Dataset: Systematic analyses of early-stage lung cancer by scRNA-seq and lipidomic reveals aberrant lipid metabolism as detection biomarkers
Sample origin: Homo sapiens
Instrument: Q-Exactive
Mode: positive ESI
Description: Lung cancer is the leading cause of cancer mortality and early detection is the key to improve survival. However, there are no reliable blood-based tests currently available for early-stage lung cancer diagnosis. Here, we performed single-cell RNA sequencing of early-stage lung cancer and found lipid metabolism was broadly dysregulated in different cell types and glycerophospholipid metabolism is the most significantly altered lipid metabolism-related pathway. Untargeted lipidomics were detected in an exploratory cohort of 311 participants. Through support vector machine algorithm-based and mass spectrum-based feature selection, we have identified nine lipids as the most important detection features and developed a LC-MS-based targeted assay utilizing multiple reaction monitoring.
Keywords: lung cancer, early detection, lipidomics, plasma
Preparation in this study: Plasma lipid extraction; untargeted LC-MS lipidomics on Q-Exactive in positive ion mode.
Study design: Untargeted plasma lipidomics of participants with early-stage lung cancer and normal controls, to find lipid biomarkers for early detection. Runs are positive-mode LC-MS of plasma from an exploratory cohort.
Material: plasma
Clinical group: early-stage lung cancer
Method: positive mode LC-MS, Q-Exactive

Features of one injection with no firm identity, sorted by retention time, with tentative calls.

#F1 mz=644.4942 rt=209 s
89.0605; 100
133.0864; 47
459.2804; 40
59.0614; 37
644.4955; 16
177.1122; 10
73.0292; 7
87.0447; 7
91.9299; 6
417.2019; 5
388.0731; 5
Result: Ion C32H70NO11+, likely [M+NH4]+ of C32H66O11; structure open. Class: Organooxygen compounds.
Peak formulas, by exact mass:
- 73.0292: C3H5O2+
- 87.0447: C4H7O2+
- 89.0605: C4H9O2+
- 133.0864: C6H13O3+
- 177.1122: C8H17O4+
- 459.2804: C20H43O11+
- 644.4955: C32H70NO11+ (precursor)
Structure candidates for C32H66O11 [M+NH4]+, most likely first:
- CCCCCCCCCCCCOCCOCCOCCOCCOCCOCCOCCOCCOCCOCCO 0.37
- CC(C)CC(C)CC(CC(C)C)OCCOCCOCCOCCOCCOCCOCCOCCOCCOCCO 0.06
- CCCCCCCCCCC(C)OCCOCCOCCOCCOCCOCCOCCOCCOCCOCCO (in silico) 0.04
- other 0.53

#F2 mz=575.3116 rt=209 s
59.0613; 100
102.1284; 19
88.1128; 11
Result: Tentative composition C30H49NaO7P+. Another ion of the same compound would help confirm this. Some main peaks are unassigned, so the spectrum may be mixed.

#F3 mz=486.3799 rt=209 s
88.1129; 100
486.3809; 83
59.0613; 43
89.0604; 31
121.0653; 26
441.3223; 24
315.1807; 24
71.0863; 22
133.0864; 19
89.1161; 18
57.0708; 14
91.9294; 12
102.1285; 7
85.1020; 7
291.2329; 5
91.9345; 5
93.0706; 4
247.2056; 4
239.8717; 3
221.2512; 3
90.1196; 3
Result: Tentative composition C27H52NO6+.
Peak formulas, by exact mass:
- 57.0708: C4H9+
- 71.0863: C5H11+
- 85.1020: C6H13+
- 121.0653: C8H9O+
- 315.1807: C16H27O6+
- 441.3223: C25H45O6+ (loss of C2H7N)
- 486.3809: C27H52NO6+ (precursor)

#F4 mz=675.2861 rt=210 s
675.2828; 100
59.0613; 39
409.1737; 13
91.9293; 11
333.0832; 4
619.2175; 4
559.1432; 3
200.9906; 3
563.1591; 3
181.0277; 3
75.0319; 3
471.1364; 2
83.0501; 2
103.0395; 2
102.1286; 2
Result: Low-mass fragments fit 103.0395 C4H7O3+, 59.0613 C2H7N2+. No formula scored well. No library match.

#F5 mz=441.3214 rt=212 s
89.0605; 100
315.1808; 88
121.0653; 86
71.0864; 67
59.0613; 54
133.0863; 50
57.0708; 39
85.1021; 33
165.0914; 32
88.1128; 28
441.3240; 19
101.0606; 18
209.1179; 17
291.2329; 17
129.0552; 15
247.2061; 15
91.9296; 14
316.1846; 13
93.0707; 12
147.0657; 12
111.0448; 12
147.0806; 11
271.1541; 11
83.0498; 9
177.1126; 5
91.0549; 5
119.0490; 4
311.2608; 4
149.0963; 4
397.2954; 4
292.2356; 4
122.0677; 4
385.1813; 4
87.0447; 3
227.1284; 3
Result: Tentatively CCCCCCC(C)(C)c1ccc(OCCOCCOCCOCCOCCO)cc1 or a related isomer (C25H44O6, [M+H]+). Class: Benzene and substituted derivatives.
Peak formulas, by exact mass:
- 57.0708: C4H9+
- 71.0864: C5H11+
- 83.0498: C5H7O+
- 85.1021: C6H13+
- 91.0549: C7H7+
- 93.0707: C7H9+
- 101.0606: C5H9O2+
- 111.0448: C6H7O2+
- 119.0490: C8H7O+
- 121.0653: C8H9O+
- 129.0552: C6H9O3+
- 147.0657: C6H11O4+
- 147.0806: C10H11O+
- 149.0963: C10H13O+
- 165.0914: C10H13O2+
- 209.1179: C12H17O3+
- 247.2061: C17H27O+
- 271.1541: C14H23O5+
- 291.2329: C19H31O2+
- 311.2608: C19H35O3+
- 315.1808: C16H27O6+
- 397.2954: C23H41O5+ (loss of C2H4O)
- 441.3240: C25H45O6+ (precursor)
Structure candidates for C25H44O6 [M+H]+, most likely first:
- CCCCCCC(C)(C)c1ccc(OCCOCCOCCOCCOCCO)cc1 0.19
- CCCCCCCCCc1ccc(OCCOCCOCCOCCOCCO)cc1 0.13
- other 0.68

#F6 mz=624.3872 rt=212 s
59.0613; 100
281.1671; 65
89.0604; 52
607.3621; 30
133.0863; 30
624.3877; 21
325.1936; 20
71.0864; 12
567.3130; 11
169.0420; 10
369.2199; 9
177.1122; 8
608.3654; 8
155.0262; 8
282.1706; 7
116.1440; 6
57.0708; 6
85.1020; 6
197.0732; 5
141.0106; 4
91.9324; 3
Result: Losses from the precursor: NH3 to 607.3621. Low-mass fragments fit 116.1440 C7H18N+, 89.0604 C4H9O2+, 85.1020 C6H13+, 71.0864 C5H11+, 59.0613 C2H7N2+, 57.0708 C4H9+. Commonly read as 89.0604 (polyethylene glycol unit), though other structures fit. No formula scored well. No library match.

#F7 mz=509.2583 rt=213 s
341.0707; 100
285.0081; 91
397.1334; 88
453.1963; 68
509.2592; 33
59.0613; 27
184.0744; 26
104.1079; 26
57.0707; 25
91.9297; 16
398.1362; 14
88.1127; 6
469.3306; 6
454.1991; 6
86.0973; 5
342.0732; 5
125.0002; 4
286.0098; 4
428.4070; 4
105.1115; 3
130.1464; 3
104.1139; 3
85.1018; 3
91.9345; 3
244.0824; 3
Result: Tentative composition C30H37O7+. Possibly formed in the source.

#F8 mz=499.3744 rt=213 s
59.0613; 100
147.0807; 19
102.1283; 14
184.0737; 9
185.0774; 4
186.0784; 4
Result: Tentative composition C27H51N2O6+. Another ion of the same compound would help confirm this.
Peak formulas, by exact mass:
- 59.0613: C2H7N2+
- 102.1283: C6H16N+
- 147.0807: C10H11O+

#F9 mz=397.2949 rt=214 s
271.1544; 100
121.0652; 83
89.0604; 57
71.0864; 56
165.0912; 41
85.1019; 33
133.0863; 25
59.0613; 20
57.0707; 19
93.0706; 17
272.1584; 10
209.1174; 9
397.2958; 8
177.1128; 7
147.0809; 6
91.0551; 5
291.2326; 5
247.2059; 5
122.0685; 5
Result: Tentatively nonoxynol 4, CCCCCCCCCc1ccc(OCCOCCOCCOCCO)cc1 or a related isomer (C23H40O5, [M+H]+). Class: Phenol ethers.
Peak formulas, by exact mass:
- 57.0707: C4H9+
- 71.0864: C5H11+
- 85.1019: C6H13+
- 91.0551: C7H7+
- 93.0706: C7H9+
- 121.0652: C8H9O+
- 147.0809: C10H11O+
- 165.0912: C10H13O2+
- 209.1174: C12H17O3+
- 247.2059: C17H27O+
- 271.1544: C14H23O5+
- 291.2326: C19H31O2+
- 397.2958: C23H41O5+ (precursor)
Structure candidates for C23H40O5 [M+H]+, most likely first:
- CCCCCCC(C)(C)c1ccc(OCCOCCOCCOCCO)cc1 0.08
- nonoxynol 4, CCCCCCCCCc1ccc(OCCOCCOCCOCCO)cc1 0.07
- other 0.85

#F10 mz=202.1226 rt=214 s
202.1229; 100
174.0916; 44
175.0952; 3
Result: [M+H]+ of C13H15NO; best candidate, uncertain: 6-ethoxy-2,4-dimethylquinoline, CCOc1ccc2nc(C)cc(C)c2c1.
Peak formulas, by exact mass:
- 174.0916: C11H12NO+ (loss of C2H4)
- 202.1229: C13H16NO+ (precursor)
Structure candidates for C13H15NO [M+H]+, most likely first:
- 6-ethoxy-2,4-dimethylquinoline, CCOc1ccc2nc(C)cc(C)c2c1 0.66
- other 0.34

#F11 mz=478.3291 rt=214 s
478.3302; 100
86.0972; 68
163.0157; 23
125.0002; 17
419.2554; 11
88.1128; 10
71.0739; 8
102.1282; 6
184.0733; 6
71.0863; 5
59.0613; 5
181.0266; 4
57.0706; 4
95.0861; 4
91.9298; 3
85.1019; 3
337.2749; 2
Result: Likely the lipid LPC 16:0 (C24H50NO7P, [M+H-H2O]+).
Peak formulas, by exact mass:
- 57.0706: C4H9+
- 71.0863: C5H11+
- 85.1019: C6H13+
- 86.0972: C5H12N+
- 88.1128: C5H14N+
- 95.0861: C7H11+
- 102.1282: C6H16N+
- 125.0002: C2H6O4P+
- 163.0157: C5H8O4P+
- 181.0266: C5H10O5P+
- 184.0733: C5H15NO4P+
- 419.2554: C21H40O6P+ (loss of C3H9N)
- 478.3302: C24H49NO6P+ (precursor)

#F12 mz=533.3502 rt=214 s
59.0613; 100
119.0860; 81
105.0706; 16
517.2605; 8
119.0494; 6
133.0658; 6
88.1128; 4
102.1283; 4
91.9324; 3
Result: Low-mass fragments fit 119.0860 C9H11+, 105.0706 C8H9+, 59.0613 C2H7N2+. No formula scored well. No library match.

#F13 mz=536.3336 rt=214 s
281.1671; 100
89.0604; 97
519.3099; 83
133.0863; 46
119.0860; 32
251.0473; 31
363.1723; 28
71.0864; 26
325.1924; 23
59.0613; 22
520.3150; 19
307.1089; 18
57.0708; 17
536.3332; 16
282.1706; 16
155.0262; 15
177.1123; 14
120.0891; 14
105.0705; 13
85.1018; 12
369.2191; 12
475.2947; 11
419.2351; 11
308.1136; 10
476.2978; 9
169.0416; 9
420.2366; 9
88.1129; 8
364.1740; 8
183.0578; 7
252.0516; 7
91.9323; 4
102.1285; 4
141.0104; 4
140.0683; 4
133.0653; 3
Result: Losses from the precursor: NH3 to 519.3099. Formula candidates: C28H46N3O7+ (score 0.62, explains 96%). Assuming C28H46N3O7+: main product ions: 519.3099 C28H43N2O7+, 419.2351 C26H31N2O3+, 308.1136 C15H18NO6+, 281.1671 C18H21N2O+, 183.0578 C11H7N2O+, 119.0860 C9H11+, 105.0705 C8H9+, 88.1129 C5H14N+, 85.1018 C6H13+, 71.0864 C5H11+, 59.0613 C2H7N2+, 57.0708 C4H9+. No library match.

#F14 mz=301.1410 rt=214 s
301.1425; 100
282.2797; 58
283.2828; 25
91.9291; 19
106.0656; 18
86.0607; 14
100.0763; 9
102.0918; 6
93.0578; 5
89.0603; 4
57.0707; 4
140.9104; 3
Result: Ion formula C18H21O4+; adduct and structure open. Possibly formed in the source.

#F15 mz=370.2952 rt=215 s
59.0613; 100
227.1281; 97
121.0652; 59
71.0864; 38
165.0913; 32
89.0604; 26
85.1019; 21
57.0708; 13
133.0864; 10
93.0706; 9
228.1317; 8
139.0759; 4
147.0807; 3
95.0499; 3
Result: Ion C21H40NO4+, likely [M+NH4]+ of C21H36O4; structure open.
Peak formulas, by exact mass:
- 57.0708: C4H9+
- 71.0864: C5H11+
- 85.1019: C6H13+
- 93.0706: C7H9+
- 121.0652: C8H9O+
- 139.0759: C8H11O2+
- 165.0913: C10H13O2+
- 227.1281: C12H19O4+
Structure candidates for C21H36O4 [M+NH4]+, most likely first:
- CCCCCCC(C)(C)c1ccc(OCCOCCOCCO)cc1 0.23
- CCCCCC(C)(CC)c1ccc(OCCOCCOCCO)cc1 0.04
- other 0.73

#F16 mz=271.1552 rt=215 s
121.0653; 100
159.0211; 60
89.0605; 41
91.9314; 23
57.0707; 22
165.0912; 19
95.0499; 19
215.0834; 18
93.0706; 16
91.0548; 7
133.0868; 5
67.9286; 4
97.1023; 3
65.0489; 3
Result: [M+H]+ of C14H22O5; best candidate, uncertain: 2-[2-[2-(2-phenoxyethoxy)ethoxy]ethoxy]ethanol, OCCOCCOCCOCCOc1ccccc1. Class: Phenol ethers.
Peak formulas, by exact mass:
- 57.0707: C4H9+
- 89.0605: C4H9O2+
- 91.0548: C7H7+
- 93.0706: C7H9+
- 95.0499: C6H7O+
- 121.0653: C8H9O+
- 133.0868: C6H13O3+
- 165.0912: C10H13O2+
Structure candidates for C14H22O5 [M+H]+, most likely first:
- 2-[2-[2-(2-phenoxyethoxy)ethoxy]ethoxy]ethanol, OCCOCCOCCOCCOc1ccccc1 0.70
- other 0.30
